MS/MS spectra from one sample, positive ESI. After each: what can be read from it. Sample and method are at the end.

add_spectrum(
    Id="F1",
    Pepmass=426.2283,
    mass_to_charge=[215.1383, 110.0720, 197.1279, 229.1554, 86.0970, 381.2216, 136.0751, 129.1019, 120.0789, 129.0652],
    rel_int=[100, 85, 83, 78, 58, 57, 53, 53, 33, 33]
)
Tentative composition C25H32NO5+. A better scan would help confirm this. Some main peaks are unassigned, so the spectrum may be mixed. Retention time: 3.1 min.

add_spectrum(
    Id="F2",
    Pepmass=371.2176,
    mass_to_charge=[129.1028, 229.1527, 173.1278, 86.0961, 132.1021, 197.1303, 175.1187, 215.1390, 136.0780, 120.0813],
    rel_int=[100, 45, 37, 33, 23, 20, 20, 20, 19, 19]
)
Small ions: 132.1021 C6H14NO2+, 129.1028 C6H13N2O+, 120.0813 C8H10N+, 86.0961 C5H12N+. Retention time: 3.1 min.

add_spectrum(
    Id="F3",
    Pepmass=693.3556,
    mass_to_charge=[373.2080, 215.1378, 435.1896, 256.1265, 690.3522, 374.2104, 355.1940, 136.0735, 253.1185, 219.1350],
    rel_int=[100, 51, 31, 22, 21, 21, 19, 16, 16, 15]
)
Unknown. Retention time: 3.1 min.

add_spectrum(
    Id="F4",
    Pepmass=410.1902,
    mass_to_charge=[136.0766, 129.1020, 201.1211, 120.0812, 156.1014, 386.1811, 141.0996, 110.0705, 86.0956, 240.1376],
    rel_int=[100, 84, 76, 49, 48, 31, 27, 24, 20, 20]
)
Ion formula C19H28N3O7+; adduct and structure open. (p = 0.96). Retention time: 3.1 min.
Peak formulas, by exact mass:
  240.1376 = C16H18NO+
  156.1014 = C8H14NO2+
  129.1020 = C6H13N2O+
  120.0812 = C8H10N+
  110.0705 = C5H8N3+
  86.0956 = C5H12N+

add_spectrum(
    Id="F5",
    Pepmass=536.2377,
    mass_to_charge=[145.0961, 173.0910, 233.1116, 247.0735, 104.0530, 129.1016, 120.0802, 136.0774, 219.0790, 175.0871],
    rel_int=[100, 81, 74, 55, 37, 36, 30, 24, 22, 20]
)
Tentative composition C21H38N5O9S+. (p = 0.50). Retention time: 3.1 min.
Peak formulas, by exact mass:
  175.0871 = C10H11N2O+
  173.0910 = C7H13N2O3+
  145.0961 = C6H13N2O2+
  129.1016 = C6H13N2O+
  120.0802 = C8H10N+
  104.0530 = C4H10NS+

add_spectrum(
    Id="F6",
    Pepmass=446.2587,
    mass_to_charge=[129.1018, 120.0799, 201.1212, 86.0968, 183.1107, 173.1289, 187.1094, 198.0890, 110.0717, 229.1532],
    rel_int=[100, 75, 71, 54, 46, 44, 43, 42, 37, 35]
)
Small ions: 120.0799 C8H10N+, 86.0968 C5H12N+. Retention time: 3.1 min.

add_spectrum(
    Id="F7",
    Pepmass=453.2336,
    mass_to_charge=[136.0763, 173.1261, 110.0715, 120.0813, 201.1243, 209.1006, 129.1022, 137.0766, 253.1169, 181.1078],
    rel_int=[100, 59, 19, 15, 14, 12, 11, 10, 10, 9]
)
[M+H]+ of C21H32N4O7; a weak lead is CC(C)CC(NC(=O)C(N)CO)C(=O)NC(Cc1ccc(O)cc1)C(=O)NC(C)C(=O)O or something close to it. Class: Polypeptides. (p = 0.52). Retention time: 3.1 min.
Ranked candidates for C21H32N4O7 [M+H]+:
  CC(C)CC(NC(=O)C(N)CO)C(=O)NC(Cc1ccc(O)cc1)C(=O)NC(C)C(=O)O (0.16)
  CCC(C)C(NC(=O)C(N)CO)C(=O)NC(Cc1ccc(O)cc1)C(=O)NC(C)C(=O)O (in silico) (0.04)
  something else (0.80)
Peak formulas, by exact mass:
  253.1169 = C12H17N2O4+
  181.1078 = C8H13N4O+
  136.0763 = C8H10NO+
  129.1022 = C6H13N2O+
  120.0813 = C8H10N+
  110.0715 = C5H8N3+

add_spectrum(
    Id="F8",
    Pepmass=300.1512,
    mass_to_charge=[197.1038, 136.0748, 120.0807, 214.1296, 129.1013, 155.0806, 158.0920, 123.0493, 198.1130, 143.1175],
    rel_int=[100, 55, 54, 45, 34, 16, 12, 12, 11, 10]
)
Small ions: 158.0920 C6H12N3O2+, 120.0807 C8H10N+. Retention time: 3.1 min.

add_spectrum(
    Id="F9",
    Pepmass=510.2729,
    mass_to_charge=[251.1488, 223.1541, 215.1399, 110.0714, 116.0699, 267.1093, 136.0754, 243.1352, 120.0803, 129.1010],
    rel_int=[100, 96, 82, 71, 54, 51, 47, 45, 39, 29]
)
Small ions: 136.0754 C8H10NO+, 120.0803 C8H10N+, 116.0699 C5H10NO2+. Retention time: 3.1 min.

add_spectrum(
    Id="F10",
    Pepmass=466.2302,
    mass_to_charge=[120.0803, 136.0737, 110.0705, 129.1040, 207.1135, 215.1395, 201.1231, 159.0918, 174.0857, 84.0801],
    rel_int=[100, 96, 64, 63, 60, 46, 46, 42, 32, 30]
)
Ion C21H32N5O7+, likely [M+H]+ of C21H31N5O7; structure open. A better scan would help confirm this. (p = 0.81). Retention time: 3.2 min.
Ranked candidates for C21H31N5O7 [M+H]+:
  CC(C)C(NC(=O)C(Cc1ccccc1)NC(=O)C(CO)NC(=O)C(N)CC(N)=O)C(=O)O (in silico) (0.12)
  something else (0.88)
Peak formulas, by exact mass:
  215.1395 = C10H19N2O3+
  207.1135 = C11H15N2O2+
  201.1231 = C9H17N2O3+
  159.0918 = C10H11N2+
  120.0803 = C8H10N+
  110.0705 = C5H8N3+
  84.0801 = C5H10N+

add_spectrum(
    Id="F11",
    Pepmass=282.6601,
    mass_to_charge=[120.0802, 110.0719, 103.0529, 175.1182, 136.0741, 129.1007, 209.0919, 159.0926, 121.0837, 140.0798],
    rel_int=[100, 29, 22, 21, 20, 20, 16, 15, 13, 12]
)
Unassigned. Retention time: 3.2 min.

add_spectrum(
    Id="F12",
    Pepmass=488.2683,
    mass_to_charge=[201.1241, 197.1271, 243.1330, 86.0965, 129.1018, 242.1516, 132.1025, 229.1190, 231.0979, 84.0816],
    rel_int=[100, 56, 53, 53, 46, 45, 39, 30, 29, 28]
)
Small ions: 86.0965 C5H12N+. Retention time: 3.2 min.

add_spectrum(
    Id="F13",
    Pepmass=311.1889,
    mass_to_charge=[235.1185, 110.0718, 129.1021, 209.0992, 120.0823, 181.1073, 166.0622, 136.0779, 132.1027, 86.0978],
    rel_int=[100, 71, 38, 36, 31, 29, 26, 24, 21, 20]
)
Small ions: 129.1021 C6H13N2O+. Retention time: 3.2 min.

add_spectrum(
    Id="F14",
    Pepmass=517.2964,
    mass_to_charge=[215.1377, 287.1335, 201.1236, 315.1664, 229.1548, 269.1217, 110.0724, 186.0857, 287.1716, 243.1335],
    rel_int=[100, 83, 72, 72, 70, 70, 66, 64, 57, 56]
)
Ion C22H41N6O8+, likely [M+H]+ of C22H40N6O8; structure open. A better scan would help confirm this. (p = 0.81). Retention time: 3.2 min.
Peak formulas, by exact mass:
  315.1664 = C13H23N4O5+
  287.1716 = C12H23N4O4+
  287.1335 = C11H19N4O5+
  269.1217 = C10H21O8+
  243.1335 = C11H19N2O4+
  229.1548 = C11H21N2O3+
  201.1236 = C9H17N2O3+

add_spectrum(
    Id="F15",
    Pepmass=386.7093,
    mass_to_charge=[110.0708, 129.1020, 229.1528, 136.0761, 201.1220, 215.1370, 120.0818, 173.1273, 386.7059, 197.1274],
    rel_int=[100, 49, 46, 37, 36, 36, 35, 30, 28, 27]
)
Small ions: 136.0761 C8H10NO+, 129.1020 C6H13N2O+, 110.0708 C5H8N3+. Retention time: 3.2 min.

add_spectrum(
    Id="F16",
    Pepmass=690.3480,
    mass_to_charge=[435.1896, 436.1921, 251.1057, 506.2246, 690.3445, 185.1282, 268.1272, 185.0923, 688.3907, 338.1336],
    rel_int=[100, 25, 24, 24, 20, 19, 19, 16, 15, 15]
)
No annotation. Retention time: 3.2 min.

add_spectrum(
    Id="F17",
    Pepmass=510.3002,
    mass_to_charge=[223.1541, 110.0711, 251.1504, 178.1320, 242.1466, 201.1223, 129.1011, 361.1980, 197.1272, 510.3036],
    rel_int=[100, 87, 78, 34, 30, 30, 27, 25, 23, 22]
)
Ion C23H40N7O6+, likely [M+H]+ of C23H39N7O6; structure open. (p = 0.86). Retention time: 3.2 min.
Peak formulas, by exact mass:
  510.3036 = precursor
  361.1980 = C17H25N6O3+
  251.1504 = C12H19N4O2+
  242.1466 = C6H20N5O5+
  201.1223 = C9H17N2O3+
  110.0711 = C5H8N3+

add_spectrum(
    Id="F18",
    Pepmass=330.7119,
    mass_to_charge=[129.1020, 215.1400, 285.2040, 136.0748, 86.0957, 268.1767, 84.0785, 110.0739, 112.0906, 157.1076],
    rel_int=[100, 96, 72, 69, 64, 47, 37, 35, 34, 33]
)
Small ions: 129.1020 C6H13N2O+, 86.0957 C5H12N+. Retention time: 3.2 min.

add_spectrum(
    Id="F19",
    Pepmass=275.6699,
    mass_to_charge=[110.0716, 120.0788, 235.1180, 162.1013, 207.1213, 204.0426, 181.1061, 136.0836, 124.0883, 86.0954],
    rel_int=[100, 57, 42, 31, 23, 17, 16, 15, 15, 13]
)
Not annotated. Retention time: 3.2 min.

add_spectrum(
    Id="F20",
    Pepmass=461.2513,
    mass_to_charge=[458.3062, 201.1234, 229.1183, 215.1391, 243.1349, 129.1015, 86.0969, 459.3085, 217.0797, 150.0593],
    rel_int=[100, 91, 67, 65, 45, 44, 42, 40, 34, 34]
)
Small ions: 86.0969 C5H12N+. Retention time: 3.2 min.

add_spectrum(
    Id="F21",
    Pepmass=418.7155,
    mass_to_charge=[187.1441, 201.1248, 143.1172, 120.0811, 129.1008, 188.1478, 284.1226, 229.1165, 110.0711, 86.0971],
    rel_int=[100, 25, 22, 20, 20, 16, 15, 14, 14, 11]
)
Small ions: 120.0811 C8H10N+, 110.0711 C5H8N3+, 86.0971 C5H12N+. Retention time: 3.2 min.

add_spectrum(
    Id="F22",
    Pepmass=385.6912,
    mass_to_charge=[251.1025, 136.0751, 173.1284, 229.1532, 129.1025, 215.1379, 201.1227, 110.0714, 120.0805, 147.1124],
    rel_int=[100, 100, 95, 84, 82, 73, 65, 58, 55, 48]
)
Small ions: 173.1284 C8H17N2O2+, 147.1124 C6H15N2O2+, 129.1025 C6H13N2O+, 120.0805 C8H10N+. Retention time: 3.2 min.

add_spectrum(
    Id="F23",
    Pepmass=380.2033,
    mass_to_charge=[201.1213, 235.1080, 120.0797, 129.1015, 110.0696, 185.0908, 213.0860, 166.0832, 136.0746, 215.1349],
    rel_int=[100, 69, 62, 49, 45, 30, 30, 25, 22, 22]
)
Not annotated. Retention time: 3.2 min.

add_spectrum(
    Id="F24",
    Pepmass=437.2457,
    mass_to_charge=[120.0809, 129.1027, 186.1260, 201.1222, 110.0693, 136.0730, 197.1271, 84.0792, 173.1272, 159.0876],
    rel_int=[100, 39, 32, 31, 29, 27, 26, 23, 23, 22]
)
Small ions: 129.1027 C6H13N2O+, 120.0809 C8H10N+. Retention time: 3.2 min.

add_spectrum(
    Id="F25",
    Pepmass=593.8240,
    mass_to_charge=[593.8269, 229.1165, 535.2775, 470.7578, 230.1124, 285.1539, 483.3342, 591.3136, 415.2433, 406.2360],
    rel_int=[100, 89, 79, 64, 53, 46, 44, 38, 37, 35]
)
Unassigned. Retention time: 3.2 min.

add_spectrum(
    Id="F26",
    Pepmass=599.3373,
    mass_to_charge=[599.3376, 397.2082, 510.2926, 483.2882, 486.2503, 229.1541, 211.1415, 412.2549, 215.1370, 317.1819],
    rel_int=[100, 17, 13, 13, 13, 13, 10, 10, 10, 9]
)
Ion C27H47N6O9+, likely [M+H]+ of C27H46N6O9; structure open. A better scan would help confirm this. (p = 0.75). Retention time: 3.3 min.
Peak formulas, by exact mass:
  599.3376 = precursor
  510.2926 = C24H40N5O7+
  397.2082 = C18H29N4O6+
  317.1819 = C13H25N4O5+
  229.1541 = C11H21N2O3+
  211.1415 = C9H17N5O+•

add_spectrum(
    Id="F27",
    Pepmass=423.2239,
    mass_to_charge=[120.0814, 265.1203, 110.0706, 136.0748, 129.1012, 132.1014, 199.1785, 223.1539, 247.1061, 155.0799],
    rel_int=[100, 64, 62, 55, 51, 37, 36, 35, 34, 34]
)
Tentative composition C20H31N4O6+. A better scan would help confirm this. (p = 0.79). Retention time: 3.3 min.
Peak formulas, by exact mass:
  247.1061 = C13H15N2O3+
  136.0748 = C8H10NO+
  132.1014 = C6H14NO2+
  129.1012 = C6H13N2O+
  120.0814 = C8H10N+
  110.0706 = C5H8N3+

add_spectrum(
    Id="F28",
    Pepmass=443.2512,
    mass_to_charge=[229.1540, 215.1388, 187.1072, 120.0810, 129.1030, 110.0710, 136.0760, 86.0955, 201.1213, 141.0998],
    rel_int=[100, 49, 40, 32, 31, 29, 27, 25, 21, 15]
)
Small ions: 136.0760 C8H10NO+, 120.0810 C8H10N+, 110.0710 C5H8N3+, 86.0955 C5H12N+. Retention time: 3.3 min.

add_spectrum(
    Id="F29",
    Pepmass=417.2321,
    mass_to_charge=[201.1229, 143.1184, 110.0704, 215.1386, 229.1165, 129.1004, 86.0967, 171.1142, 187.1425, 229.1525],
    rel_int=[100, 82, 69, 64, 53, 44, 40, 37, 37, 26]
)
Small ions: 143.1184 C7H15N2O+, 110.0704 C5H8N3+, 86.0967 C5H12N+. Retention time: 3.3 min.

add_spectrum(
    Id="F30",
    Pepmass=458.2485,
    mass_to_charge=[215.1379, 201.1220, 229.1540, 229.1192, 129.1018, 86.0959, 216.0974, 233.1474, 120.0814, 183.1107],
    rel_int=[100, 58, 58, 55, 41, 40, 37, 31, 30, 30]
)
Small ions: 120.0814 C8H10N+, 86.0959 C5H12N+. Retention time: 3.3 min.

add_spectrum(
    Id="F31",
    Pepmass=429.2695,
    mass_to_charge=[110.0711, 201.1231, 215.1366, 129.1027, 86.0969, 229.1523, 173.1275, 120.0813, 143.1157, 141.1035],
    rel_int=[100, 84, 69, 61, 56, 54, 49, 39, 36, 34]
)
Tentative composition C20H37N4O6+. A better scan would help confirm this. (p = 0.87). Retention time: 3.3 min.
Peak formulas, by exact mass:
  201.1231 = C9H17N2O3+
  173.1275 = C8H17N2O2+
  129.1027 = C6H13N2O+
  120.0813 = C8H10N+
  110.0711 = C5H8N3+
  86.0969 = C5H12N+

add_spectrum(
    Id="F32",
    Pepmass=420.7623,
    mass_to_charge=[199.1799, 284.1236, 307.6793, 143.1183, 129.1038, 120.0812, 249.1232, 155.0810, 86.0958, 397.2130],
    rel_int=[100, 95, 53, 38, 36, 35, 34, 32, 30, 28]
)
Small ions: 143.1183 C7H15N2O+, 120.0812 C8H10N+, 86.0958 C5H12N+. Retention time: 3.3 min.

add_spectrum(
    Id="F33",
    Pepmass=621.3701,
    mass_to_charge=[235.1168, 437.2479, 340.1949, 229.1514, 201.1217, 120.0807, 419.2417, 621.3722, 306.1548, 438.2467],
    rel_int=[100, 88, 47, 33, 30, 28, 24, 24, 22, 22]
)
Ion C29H49N8O7+, likely [M+H]+ of C29H48N8O7; structure open. Class: Polypeptides. (p = 0.90). Retention time: 3.3 min.
Peak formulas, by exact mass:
  621.3722 = precursor
  235.1168 = C10H19O6+
  120.0807 = C8H10N+

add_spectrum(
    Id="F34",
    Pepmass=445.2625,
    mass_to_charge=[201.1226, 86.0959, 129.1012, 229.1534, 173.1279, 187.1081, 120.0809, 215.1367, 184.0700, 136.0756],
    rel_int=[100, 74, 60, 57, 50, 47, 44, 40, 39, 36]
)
Small ions: 136.0756 C8H10NO+, 120.0809 C8H10N+, 86.0959 C5H12N+. Retention time: 3.3 min.

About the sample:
Source: Homo sapiens
MS platform: maXis
Sample: method: Bruker maXis Impact II, C18 reversed-phase LC-MS/MS; material: sputum; clinical group: cystic fibrosis; extract: ethyl acetate and methanol
Project: Longitudinal CF Sputum Samples
